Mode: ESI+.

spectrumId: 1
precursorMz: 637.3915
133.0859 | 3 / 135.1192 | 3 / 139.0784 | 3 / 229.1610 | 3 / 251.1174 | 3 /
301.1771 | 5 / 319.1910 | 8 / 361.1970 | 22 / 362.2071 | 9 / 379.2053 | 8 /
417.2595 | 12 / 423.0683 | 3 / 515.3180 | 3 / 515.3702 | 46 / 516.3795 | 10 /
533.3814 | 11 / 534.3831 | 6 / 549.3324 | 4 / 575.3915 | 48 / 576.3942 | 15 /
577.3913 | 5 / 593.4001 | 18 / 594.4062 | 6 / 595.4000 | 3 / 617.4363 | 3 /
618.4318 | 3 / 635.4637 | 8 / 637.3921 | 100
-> C33H58NaO10+; most likely C33H58O10 as [M+Na]+. No structure assigned. Likely class: Prenol lipids. Elutes at 6.3 min.
Ranked candidates for C33H58O10 [M+Na]+: Antibiotic X 14889C, CCC(C(=O)C(C)C(O)C(C)C1OC(O)(CC(=O)O)C(C)CC1C)C1OC(C)(C2(O)OC(CC)(C(C)O)CC2C)CC1C (0.30); not listed (0.70)
Peak assignments: 133.0859 = C6H13O3+; 301.1771 = C17H26NaO3+; 319.1910 = C19H27O4+; 361.1970 = C19H30NaO5+; 362.2071 = C19H31NaO5+•; 417.2595 = C23H38NaO5+; 575.3915 = C32H56NaO7+ (CH2O3 lost); 593.4001 = C32H58NaO8+ (CO2 lost); 637.3921 = precursor

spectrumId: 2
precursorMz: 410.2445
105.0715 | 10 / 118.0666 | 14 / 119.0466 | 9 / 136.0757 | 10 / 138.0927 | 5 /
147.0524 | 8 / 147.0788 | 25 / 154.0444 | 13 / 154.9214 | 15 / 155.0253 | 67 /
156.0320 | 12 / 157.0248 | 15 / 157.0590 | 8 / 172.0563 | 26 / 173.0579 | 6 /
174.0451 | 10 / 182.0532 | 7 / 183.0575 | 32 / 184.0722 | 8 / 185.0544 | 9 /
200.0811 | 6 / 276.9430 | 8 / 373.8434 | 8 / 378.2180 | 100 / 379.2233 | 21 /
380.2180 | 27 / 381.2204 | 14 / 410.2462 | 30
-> Precursor loses CH4O to 378.2180. By mass alone: 136.0757 C8H10NO+. Elutes at 5.8 min.

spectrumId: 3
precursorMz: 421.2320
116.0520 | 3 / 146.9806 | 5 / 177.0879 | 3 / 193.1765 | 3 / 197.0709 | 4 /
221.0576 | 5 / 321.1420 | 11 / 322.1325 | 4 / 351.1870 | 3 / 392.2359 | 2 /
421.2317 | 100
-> Tentatively Tri(butoxyethyl)phosphate, CCCCOCCOP(=O)(OCCOCCCC)OCCOCCCC (C18H39O7P, [M+Na]+). Elutes at 5.6 min.
Ranked candidates for C18H39O7P [M+Na]+: Tri(butoxyethyl)phosphate, CCCCOCCOP(=O)(OCCOCCCC)OCCOCCCC (0.73); not listed (0.27)
Peak assignments: 146.9806 = C2H5NaO4P+; 321.1420 = C12H27NaO6P+ (C6H12O lost); 421.2317 = precursor

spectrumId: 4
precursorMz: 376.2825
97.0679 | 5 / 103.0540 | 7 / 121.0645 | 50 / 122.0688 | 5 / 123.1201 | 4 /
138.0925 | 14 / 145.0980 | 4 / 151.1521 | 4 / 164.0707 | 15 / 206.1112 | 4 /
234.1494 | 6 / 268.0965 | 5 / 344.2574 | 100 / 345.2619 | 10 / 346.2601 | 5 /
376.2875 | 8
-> By mass alone: 121.0645 C8H9O+, 103.0540 C8H7+. Tentative formulas, best first: C23H38NO3+ (score 0.31, explains 44%). Elutes at 5.0 min.

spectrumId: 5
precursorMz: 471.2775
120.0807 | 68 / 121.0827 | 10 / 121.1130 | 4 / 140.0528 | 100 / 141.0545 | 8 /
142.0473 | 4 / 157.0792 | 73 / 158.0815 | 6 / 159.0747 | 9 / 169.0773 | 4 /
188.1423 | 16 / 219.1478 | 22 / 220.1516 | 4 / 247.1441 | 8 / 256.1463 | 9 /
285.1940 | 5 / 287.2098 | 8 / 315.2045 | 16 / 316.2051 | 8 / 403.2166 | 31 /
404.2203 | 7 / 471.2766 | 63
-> [M+H]+ of C26H38N4O2S; probably CC(C)=CCNC(Cc1ccccc1)C(=O)NC(C(=O)NC(c1nccs1)C(C)C)C(C)C or a near isomer. Likely class: Carboxylic acids and derivatives. Elutes at 3.0 min.
Ranked candidates for C26H38N4O2S [M+H]+: CC(C)=CCNC(Cc1ccccc1)C(=O)NC(C(=O)NC(c1nccs1)C(C)C)C(C)C (0.72); not listed (0.28)
Peak assignments: 120.0807 = C8H10N+; 140.0528 = C7H10NS+; 157.0792 = C7H13N2S+; 188.1423 = C13H18N+; 219.1478 = C13H19N2O+; 247.1441 = C14H19N2O2+; 256.1463 = C12H22N3OS+; 285.1940 = C18H25N2O+ (C8H14N2OS lost); 287.2098 = C18H27N2O+ (C8H12N2OS lost); 315.2045 = C19H27N2O2+ (C7H12N2S lost); 403.2166 = C21H31N4O2S+ (C5H8 lost); 471.2766 = precursor

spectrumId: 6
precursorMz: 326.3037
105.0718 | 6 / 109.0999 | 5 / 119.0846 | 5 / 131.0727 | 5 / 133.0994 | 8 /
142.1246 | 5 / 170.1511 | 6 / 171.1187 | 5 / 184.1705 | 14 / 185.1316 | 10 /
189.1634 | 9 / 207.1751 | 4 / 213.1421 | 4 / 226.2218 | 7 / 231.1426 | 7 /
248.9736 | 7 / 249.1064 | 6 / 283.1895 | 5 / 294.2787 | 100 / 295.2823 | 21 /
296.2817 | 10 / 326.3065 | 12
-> Ion formula probably C20H40NO2+. Elutes at 6.9 min.
Peak assignments: 109.0999 = C8H13+; 119.0846 = C9H11+; 294.2787 = C19H36NO+ (CH4O lost); 326.3065 = precursor

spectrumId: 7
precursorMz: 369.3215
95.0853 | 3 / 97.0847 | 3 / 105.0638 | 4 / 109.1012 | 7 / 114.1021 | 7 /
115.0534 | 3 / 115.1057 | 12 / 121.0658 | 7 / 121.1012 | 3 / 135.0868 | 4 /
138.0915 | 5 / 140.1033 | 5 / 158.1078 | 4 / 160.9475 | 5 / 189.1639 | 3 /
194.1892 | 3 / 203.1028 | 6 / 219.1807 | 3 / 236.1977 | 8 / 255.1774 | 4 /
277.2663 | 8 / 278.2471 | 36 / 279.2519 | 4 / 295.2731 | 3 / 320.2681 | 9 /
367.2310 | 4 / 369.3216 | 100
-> By mass alone: 138.0915 C8H12NO+, 121.1012 C9H13+, 115.0534 C9H7+, 114.1021 C5H12N3+, 109.1012 C8H13+, 95.0853 C7H11+. Elutes at 3.2 min.

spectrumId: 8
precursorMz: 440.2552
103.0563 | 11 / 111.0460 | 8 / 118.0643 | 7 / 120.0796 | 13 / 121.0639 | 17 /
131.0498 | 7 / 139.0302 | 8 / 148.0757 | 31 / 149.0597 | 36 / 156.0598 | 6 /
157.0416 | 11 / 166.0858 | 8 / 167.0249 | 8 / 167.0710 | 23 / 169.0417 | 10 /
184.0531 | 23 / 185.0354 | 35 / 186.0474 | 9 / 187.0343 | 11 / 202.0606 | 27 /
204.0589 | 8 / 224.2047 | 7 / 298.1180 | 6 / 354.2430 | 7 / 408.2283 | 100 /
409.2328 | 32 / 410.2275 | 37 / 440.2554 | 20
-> Ion formula probably C24H39ClNO4+. Elutes at 6.5 min.
Ranked candidates for C24H38ClNO4 [M+H]+: deoxy-Malyngamide C, CCCCCCCC(CC=CCCC(=O)NCC(=CCl)C1=CC(O)CCC1=O)OC (0.21); CCCCCCCC(CC=CCCC(=O)NCC(=CCl)C1=CCCC(O)C1=O)OC (0.18); not listed (0.61)
Peak assignments: 118.0643 = C8H8N+; 120.0796 = C8H10N+; 121.0639 = C8H9O+; 139.0302 = C8H8Cl+; 148.0757 = C9H10NO+; 149.0597 = C9H9O2+; 157.0416 = C8H10ClO+; 166.0858 = C9H12NO2+; 167.0249 = C9H8ClO+; 169.0417 = C9H10ClO+; 185.0354 = C9H10ClO2+; 298.1180 = C15H21ClNO3+ (C9H18O lost); 354.2430 = C23H32NO2+ (CH7ClO2 lost); 408.2283 = C23H35ClNO3+ (CH4O lost); 440.2554 = precursor

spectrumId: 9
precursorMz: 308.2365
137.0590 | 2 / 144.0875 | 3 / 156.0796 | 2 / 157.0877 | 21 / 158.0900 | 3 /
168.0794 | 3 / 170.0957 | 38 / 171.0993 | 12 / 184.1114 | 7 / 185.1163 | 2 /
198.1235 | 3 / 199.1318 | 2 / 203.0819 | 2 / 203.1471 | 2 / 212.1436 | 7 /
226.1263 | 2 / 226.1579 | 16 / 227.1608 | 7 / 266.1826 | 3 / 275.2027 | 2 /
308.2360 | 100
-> Ion formula probably C22H30N+. Elutes at 3.7 min.
Peak assignments: 156.0796 = C11H10N+ (C11H20 lost); 157.0877 = C11H11N+•; 168.0794 = C12H10N+ (C10H20 lost); 170.0957 = C12H12N+ (C10H18 lost); 184.1114 = C13H14N+ (C9H16 lost); 212.1436 = C15H18N+ (C7H12 lost); 226.1579 = C16H20N+ (C6H10 lost); 308.2360 = precursor

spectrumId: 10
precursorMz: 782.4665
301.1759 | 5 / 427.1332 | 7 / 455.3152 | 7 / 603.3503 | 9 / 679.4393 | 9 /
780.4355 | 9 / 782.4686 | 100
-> Ion formula probably C41H68NO13+. Elutes at 6.2 min.
Ranked candidates for C41H64O13 [M+NH4]+: digitoxin, CC1OC(OC2C(O)CC(OC3C(O)CC(OC4CCC5(C)C(CCC6C5CCC5(C)C(C7=CC(=O)OC7)CCC65O)C4)OC3C)OC2C)CC(O)C1O (0.18); not listed (0.82)
Peak assignments: 455.3152 = C29H43O4+; 603.3503 = C34H51O9+ (C7H17NO4 lost); 679.4393 = C38H63O10+ (C3H5NO3 lost); 782.4686 = precursor

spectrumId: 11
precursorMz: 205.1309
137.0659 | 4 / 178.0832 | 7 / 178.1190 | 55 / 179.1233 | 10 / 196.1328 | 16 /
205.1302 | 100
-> Ion formula probably C10H18N2NaO+. Elutes at 2.9 min.
Peak assignments: 178.1190 = C9H17NNaO+ (HCN lost); 205.1302 = precursor

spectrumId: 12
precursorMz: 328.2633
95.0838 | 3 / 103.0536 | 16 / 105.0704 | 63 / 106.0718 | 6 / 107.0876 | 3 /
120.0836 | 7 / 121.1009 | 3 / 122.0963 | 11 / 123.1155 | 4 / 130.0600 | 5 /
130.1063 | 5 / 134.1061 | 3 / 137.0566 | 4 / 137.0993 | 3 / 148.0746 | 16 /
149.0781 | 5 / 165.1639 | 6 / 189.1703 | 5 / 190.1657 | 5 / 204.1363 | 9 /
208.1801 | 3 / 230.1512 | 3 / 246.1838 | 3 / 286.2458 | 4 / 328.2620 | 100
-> C22H34NO+; most likely C22H33NO as [M+H]+. No structure assigned. Elutes at 6.6 min.
Peak assignments: 103.0536 = C8H7+; 105.0704 = C8H9+; 121.1009 = C9H13+; 122.0963 = C8H12N+; 123.1155 = C9H15+; 148.0746 = C9H10NO+ (C13H24 lost); 165.1639 = C12H21+ (C10H13NO lost); 246.1838 = C16H24NO+ (C6H10 lost); 328.2620 = precursor

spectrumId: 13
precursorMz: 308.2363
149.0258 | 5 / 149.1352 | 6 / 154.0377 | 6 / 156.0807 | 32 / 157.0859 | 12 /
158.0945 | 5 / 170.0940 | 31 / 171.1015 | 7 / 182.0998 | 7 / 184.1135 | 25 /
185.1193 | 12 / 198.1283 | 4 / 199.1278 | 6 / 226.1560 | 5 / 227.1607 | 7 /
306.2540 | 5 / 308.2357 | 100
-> By mass alone: 156.0807 C11H10N+. Elutes at 7.1 min.

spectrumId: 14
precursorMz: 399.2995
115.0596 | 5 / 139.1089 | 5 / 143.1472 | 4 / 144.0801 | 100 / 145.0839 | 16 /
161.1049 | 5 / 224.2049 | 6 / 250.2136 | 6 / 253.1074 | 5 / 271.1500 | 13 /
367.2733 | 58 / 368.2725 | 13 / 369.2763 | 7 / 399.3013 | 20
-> C25H39N2O2+; most likely C25H38N2O2 as [M+H]+. No structure assigned. Likely class: Indoles and derivatives. Elutes at 6.3 min.
Ranked candidates for C25H38N2O2 [M+H]+: Hermitamide B, CCCCCCCC(CC=CCCC(=O)NCCc1c[nH]c2ccccc12)OC (0.44); N-(3-ethylindol-1-yl)-7-methoxytetradec-4-enamide, CCCCCCCC(CC=CCCC(=O)Nn1cc(CC)c2ccccc21)OC (0.12); N-[2-(1H-indol-3-yl)ethyl]-14-methoxytetradec-4-enamide, COCCCCCCCCCC=CCCC(=O)NCCc1c[nH]c2ccccc12 (0.04); not listed (0.40)
Peak assignments: 144.0801 = C10H10N+; 367.2733 = C24H35N2O+ (CH4O lost); 399.3013 = precursor

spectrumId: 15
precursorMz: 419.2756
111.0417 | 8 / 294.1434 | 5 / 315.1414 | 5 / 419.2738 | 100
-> Ion formula probably C23H40NaO5+. Elutes at 6.3 min.
Peak assignments: 111.0417 = C4H8NaO2+; 419.2738 = precursor

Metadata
Source: Alcyonacea (coral)
Mass spectrometer: maXis 4G
Preparation in this study: Extracts analysed on a maXis 4G Q-TOF mass spectrometer.
Method: maXis 4G, LC-MS/MS
Material: coral extract
Dataset: SIO coral
Repository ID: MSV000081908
